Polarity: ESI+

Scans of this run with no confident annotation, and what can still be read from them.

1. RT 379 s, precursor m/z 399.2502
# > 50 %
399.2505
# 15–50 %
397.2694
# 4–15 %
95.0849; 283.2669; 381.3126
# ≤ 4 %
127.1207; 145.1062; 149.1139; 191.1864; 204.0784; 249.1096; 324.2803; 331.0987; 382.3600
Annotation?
Fragments with one fitting formula: 95.0849 C7H11+.

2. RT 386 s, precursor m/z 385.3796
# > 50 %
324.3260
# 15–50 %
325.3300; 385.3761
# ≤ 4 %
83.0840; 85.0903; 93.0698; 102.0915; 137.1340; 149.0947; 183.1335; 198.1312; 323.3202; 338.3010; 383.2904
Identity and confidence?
Formula candidates: C23H49N2O2+ 0.16.

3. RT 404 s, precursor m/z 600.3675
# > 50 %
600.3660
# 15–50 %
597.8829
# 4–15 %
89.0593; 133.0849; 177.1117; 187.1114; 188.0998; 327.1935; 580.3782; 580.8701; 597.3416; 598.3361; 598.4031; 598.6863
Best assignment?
Fragments with one fitting formula: 89.0593 C4H9O2+. Commonly read as 89.0593 (polyethylene glycol unit), though other structures fit.

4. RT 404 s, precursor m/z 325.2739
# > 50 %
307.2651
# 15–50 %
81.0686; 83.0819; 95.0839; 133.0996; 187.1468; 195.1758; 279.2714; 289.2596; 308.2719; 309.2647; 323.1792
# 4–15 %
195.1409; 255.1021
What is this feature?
Ion formula C20H37O3+; adduct and structure open.

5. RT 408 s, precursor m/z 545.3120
# > 50 %
527.3002 [C31H43O7+ loss of H2O]
# 15–50 %
483.3104 [C30H43O5+ loss of CH2O3]; 528.3021
# 4–15 %
369.1704 [C22H25O5+]; 397.2015 [C24H29O5+]; 411.1826; 429.1905 [C24H29O7+]; 453.2637 [C28H37O5+ loss of C3H8O3]; 484.3109; 501.3200 [C30H45O6+ loss of CO2]; 529.3098
# ≤ 4 %
383.1846; 385.1982; 543.3266
What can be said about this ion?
Best ion formula, uncertain: C31H45O8+. This ion alone may not settle the call.

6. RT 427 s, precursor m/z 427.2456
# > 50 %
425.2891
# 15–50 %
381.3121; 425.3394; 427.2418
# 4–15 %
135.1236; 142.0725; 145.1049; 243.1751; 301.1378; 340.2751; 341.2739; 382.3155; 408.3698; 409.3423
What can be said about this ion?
Best ion formula, uncertain: C24H36NaO5+.

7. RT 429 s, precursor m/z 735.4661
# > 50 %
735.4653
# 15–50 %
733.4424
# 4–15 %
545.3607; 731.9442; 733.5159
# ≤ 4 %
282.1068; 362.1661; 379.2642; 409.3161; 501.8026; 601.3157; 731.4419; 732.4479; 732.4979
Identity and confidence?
Unassigned.

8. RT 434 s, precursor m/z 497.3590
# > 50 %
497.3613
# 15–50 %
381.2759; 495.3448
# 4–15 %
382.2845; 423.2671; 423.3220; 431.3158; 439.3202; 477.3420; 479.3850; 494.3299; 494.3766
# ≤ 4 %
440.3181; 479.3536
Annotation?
Not annotated.

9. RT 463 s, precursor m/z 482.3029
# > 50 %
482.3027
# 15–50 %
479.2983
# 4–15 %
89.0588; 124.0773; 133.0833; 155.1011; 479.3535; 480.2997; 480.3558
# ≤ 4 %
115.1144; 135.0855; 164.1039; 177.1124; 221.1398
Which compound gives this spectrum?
Fragments with one fitting formula: 89.0588 C4H9O2+. Commonly read as 89.0588 (polyethylene glycol unit), though other structures fit.

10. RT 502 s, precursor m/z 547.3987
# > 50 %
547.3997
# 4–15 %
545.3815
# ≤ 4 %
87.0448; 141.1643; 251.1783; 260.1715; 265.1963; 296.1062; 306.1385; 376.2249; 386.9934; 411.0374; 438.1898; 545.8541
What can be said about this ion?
Best ion formula, uncertain: C33H55O6+.

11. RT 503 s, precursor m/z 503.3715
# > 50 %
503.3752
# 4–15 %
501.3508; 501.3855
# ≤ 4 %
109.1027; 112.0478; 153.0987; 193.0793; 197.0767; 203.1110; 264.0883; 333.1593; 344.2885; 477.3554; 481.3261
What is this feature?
No confident match or formula.

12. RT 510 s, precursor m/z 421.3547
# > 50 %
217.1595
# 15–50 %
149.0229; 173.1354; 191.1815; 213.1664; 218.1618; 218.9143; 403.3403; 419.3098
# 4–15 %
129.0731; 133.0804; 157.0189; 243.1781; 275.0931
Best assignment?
Unknown.

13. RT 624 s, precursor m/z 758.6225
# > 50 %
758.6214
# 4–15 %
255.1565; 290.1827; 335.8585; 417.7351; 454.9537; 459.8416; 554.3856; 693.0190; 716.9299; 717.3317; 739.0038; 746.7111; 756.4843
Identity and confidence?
Best ion formula, uncertain: C43H86N2O6P+. The selected precursor is its M+1 isotope peak.
